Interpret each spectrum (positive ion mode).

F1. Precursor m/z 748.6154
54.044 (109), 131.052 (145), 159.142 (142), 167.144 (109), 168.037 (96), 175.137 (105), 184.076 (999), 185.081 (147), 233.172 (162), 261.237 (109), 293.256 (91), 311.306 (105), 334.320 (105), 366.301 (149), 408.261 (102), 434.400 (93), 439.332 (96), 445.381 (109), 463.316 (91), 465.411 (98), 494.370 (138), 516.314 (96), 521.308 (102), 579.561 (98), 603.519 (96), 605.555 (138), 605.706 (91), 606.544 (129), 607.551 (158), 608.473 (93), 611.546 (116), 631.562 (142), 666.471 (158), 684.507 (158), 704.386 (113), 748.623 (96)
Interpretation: Tentatively the lipid PC O-34:0 (C42H86NO7P, [M+H]+). A better scan would help confirm this. RT = 9.5 min.
Peak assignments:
167.144: C11H19O+
184.076: C12H10NO+
366.301: C22H40NO3+
445.381: C26H54O3P+
463.316: C24H48O6P+
605.555: C39H73O4+
748.623: C42H87NO7P+ precursor

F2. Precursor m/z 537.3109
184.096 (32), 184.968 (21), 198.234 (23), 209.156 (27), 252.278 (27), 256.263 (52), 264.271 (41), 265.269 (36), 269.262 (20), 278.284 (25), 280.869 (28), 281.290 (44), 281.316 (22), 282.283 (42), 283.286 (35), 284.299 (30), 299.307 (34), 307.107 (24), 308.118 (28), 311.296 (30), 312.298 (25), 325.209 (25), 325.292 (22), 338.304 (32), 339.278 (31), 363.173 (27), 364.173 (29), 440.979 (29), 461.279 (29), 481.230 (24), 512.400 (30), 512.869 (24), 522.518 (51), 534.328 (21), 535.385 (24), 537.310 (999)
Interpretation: Tentative composition C31H47NaO4P+. Another ion of the same compound would help confirm this. RT = 9.5 min

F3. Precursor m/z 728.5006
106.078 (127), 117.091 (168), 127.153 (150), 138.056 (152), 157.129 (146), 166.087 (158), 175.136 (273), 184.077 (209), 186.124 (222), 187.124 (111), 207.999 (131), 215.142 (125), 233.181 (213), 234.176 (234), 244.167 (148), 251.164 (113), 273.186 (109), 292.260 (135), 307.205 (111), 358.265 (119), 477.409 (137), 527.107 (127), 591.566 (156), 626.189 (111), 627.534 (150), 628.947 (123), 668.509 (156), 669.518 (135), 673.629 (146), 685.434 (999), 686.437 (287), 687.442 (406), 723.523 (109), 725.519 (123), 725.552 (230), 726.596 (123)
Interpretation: Tentative composition C41H71NNaO8+. Another ion of the same compound would help confirm this. Much of the strong signal is not assigned to this ion. RT = 9.4 min

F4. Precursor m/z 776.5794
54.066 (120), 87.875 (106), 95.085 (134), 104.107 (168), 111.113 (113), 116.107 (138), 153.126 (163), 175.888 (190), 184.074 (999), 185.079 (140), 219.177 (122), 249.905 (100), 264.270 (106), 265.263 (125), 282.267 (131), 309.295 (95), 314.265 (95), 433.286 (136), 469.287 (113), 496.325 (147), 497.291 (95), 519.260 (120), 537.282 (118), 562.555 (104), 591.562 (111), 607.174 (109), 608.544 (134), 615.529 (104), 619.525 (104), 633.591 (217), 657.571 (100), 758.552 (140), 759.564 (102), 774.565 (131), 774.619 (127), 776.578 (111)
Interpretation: Tentative composition C42H83NO9P+. RT = 8.2 min

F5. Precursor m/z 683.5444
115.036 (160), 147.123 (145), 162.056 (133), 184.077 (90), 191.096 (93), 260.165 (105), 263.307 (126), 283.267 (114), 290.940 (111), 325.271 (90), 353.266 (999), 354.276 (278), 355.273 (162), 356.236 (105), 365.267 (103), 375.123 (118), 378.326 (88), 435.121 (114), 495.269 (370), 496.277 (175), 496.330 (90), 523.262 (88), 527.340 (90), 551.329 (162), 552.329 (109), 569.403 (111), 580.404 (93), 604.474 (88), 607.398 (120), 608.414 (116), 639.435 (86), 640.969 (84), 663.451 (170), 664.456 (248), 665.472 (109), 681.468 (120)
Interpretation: Ion formula C38H76NaO8+; adduct and structure open. A better scan would help confirm this. Much of the strong signal is not assigned to this ion. RT = 8.3 min

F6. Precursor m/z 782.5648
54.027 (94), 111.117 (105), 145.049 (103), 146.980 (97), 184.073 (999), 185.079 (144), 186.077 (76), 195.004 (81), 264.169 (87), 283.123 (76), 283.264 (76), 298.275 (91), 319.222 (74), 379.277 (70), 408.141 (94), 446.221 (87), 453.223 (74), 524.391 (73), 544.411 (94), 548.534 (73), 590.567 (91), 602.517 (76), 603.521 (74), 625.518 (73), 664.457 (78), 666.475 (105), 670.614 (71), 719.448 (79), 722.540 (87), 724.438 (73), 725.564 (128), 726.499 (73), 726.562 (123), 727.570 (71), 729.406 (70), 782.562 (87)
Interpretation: Tentative composition C44H81NO8P+. RT = 8.7 min.
Peak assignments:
111.117: C8H15+
145.049: C6H9O4+
184.073: C5H15NO4P+
195.004: C5H8O6P+
283.264: C18H35O2+
298.275: C18H36NO2+
544.411: C30H59NO5P+
602.517: C38H68NO4+
727.570: C42H80O7P+ loss of C2HNO
782.562: C44H81NO8P+ precursor

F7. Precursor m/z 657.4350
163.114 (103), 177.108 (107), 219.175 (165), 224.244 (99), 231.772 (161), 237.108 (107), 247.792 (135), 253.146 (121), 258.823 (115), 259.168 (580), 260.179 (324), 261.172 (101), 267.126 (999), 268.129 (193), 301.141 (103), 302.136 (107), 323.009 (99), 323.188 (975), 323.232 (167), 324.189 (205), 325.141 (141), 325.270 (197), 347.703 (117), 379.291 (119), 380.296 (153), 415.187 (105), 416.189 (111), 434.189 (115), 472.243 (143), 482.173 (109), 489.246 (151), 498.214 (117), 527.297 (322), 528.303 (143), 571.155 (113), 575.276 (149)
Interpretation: Tentative composition C39H61O8+. A better scan would help confirm this. RT = 8.5 min

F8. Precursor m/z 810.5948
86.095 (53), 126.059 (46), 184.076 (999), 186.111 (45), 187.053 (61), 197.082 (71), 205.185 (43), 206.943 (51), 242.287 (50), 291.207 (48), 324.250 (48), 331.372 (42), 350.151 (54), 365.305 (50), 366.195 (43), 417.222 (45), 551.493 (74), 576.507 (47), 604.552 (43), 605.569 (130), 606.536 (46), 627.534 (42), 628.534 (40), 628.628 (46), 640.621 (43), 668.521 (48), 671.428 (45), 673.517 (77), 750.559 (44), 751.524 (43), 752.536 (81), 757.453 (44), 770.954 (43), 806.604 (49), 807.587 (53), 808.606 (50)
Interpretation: Tentative composition C46H85NO8P+. RT = 9.0 min.
Peak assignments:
184.076: C12H10NO+
186.111: C9H16NO3+
197.082: C10H13O4+
291.207: C15H32O3P+
350.151: C18H25NO4P+
365.305: C23H41O3+
576.507: C33H71NO4P+
605.569: C43H73O+
627.534: C41H71O4+
628.534: C40H70NO4+
668.521: C35H75NO8P+
751.524: C43H76O8P+ loss of C3H9N

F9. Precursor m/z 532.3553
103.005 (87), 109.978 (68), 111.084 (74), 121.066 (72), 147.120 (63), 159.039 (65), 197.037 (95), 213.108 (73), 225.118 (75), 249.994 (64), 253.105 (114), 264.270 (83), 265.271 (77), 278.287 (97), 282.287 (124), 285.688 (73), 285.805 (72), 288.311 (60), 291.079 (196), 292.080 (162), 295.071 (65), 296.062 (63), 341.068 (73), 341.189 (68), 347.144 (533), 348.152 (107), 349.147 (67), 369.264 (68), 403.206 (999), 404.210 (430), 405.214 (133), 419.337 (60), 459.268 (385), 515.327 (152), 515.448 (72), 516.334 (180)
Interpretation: Tentative composition C33H46N3O3+. A better scan would help confirm this. Much of the strong signal is not assigned to this ion. RT = 9.6 min

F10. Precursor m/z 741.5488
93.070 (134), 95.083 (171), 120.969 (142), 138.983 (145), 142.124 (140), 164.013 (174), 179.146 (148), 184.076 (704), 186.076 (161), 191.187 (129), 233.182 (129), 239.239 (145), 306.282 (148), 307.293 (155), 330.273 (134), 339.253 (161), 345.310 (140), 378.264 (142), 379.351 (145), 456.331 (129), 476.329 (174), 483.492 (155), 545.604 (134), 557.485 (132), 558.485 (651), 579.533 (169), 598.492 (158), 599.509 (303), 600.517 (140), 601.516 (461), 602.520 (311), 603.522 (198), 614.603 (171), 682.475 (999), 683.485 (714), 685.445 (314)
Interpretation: Tentatively the lipid SM 34:1;O3 (C39H79N2O7P, [M+Na]+). Another ion of the same compound would help confirm this. RT = 9.1 min.
Peak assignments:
93.070: C7H9+
120.969: C2H2O4P+
184.076: C12H10NO+
186.076: C8H12NO4+
239.239: C16H31O+
306.282: C20H36NO+
602.520: C38H68NO4+
682.475: C36H70NNaO7P+ loss of C3H9N

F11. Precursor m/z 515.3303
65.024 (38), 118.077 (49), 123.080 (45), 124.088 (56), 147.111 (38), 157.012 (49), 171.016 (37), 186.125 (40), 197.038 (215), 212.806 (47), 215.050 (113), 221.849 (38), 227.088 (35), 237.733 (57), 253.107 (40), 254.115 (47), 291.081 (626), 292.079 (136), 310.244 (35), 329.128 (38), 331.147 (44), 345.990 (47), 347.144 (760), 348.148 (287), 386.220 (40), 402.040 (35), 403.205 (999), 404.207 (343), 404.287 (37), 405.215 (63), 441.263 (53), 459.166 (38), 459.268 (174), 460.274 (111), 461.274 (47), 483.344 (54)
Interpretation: Likely formula C31H47O4P ([M+H]+, ion C31H48O4P+). RT = 9.6 min.
Peak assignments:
123.080: C8H11O+
331.147: C19H24O3P+
347.144: C19H24O4P+
403.205: C23H32O4P+
459.268: C27H40O4P+ loss of C4H8
Structure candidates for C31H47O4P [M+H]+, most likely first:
CC(=O)CP(=O)(Oc1ccc(C(C)(C)C)cc1C(C)(C)C)Oc1ccc(C(C)(C)C)cc1C(C)(C)C (in silico), p=6%
CC(C)(C)c1cc2c(c(C(C)(C)C)c1)OP(=O)(O)Oc1c(cc(C(C)(C)C)cc1C(C)(C)C)CCC2, p=6%
other, p=88%

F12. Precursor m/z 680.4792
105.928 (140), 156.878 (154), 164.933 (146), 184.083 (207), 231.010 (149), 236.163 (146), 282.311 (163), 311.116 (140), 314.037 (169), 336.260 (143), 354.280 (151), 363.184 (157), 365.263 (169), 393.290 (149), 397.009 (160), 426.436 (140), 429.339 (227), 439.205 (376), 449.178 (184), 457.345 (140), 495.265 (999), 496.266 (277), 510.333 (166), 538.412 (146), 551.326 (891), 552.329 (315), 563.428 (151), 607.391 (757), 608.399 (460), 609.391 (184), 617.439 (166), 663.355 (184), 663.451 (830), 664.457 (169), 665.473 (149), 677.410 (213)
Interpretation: Tentative composition C42H67NO4P+. Class: Organic phosphoric acids and derivatives. RT = 9.0 min.
Peak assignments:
354.280: C24H36NO+
439.205: C26H32O4P+
495.265: C30H40O4P+
551.326: C34H48O4P+
563.428: C41H55O+
607.391: C38H56O4P+ loss of C4H11N
663.451: C42H64O4P+ loss of NH3

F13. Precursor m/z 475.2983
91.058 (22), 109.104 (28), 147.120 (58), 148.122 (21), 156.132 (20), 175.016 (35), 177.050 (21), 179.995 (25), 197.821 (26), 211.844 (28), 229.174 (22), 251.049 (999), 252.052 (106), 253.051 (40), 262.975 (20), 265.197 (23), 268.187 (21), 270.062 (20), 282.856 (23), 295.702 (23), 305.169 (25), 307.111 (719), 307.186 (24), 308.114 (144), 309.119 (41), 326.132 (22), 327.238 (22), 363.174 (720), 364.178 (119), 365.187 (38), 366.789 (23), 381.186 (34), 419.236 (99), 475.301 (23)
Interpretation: Likely formula C28H43O4P ([M+H]+, ion C28H44O4P+). Class: Organic phosphoric acids and derivatives. RT = 8.2 min.
Peak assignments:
307.111: C16H20O4P+
363.174: C20H28O4P+
419.236: C24H36O4P+ loss of C4H8
475.301: C28H44O4P+ precursor
Structure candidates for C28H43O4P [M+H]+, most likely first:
bis(2,4-ditert-butylphenyl) hydrogen phosphate, CC(C)(C)c1ccc(OP(=O)(O)Oc2ccc(C(C)(C)C)cc2C(C)(C)C)c(C(C)(C)C)c1, p=30%
bis(2,6-ditert-butylphenyl) hydrogen phosphate, CC(C)(C)c1cccc(C(C)(C)C)c1OP(=O)(O)Oc1c(C(C)(C)C)cccc1C(C)(C)C, p=7%
CC(C)(C)CC(C)(C)c1ccc(OP(=O)(O)Oc2ccc(C(C)(C)CC(C)(C)C)cc2)cc1, p=4%
bis(3,5-ditert-butylphenyl) hydrogen phosphate, CC(C)(C)c1cc(OP(=O)(O)Oc2cc(C(C)(C)C)cc(C(C)(C)C)c2)cc(C(C)(C)C)c1, p=3%
other, p=56%

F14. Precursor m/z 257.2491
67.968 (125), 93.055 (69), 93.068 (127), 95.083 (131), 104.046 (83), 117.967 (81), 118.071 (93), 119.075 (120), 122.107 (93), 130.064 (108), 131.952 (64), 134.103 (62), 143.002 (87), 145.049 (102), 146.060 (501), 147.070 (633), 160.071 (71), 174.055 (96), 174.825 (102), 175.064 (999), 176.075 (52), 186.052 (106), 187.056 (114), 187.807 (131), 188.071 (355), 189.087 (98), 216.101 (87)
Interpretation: Tentative composition C16H33O2+. A better scan would help confirm this. Much of the strong signal is not assigned to this ion. RT = 8.9 min

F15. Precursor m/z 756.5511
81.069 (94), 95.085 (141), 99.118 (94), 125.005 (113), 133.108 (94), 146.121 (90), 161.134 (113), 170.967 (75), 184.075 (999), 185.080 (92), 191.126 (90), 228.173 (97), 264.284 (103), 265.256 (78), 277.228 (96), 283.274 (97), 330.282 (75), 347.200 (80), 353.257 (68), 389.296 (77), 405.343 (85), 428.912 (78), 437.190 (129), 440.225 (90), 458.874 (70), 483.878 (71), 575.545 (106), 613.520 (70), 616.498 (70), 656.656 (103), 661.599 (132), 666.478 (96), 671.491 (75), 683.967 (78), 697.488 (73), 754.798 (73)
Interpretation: Likely the lipid PC 34:3 (C42H78NO8P, [M+H]+). RT = 8.8 min.
Peak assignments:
81.069: C6H9+
95.085: C7H11+
99.118: C7H15+
184.075: C12H10NO+
191.126: C9H19O4+
228.173: C16H22N+
613.520: C40H69O4+

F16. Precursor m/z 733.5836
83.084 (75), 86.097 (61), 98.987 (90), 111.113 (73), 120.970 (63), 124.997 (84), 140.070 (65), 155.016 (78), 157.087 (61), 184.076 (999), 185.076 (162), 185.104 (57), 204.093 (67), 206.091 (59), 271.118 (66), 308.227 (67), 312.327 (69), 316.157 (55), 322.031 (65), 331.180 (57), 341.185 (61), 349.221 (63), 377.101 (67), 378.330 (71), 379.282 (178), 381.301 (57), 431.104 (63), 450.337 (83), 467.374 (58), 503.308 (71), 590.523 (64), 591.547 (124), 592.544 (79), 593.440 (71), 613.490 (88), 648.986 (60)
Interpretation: Likely the lipid PC O-32:2 (C40H78NO7P, [M+NH4]+). RT = 8.5 min.
Peak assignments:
86.097: C5H12N+
120.970: C2H2O4P+
124.997: C4HN2O3+
140.070: C7H10NO2+
157.087: C8H13O3+
184.076: C12H10NO+
185.104: C5H18N2O3P+
312.327: C20H42NO+
450.337: C23H49NO5P+
592.544: C34H75NO4P+
613.490: C31H70N2O7P+

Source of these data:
Mass spectrometer: maXis
Run type: blank
Project: CF Strains ASM Media
Keywords: Cystic Fibrosis, isolates, pathogen
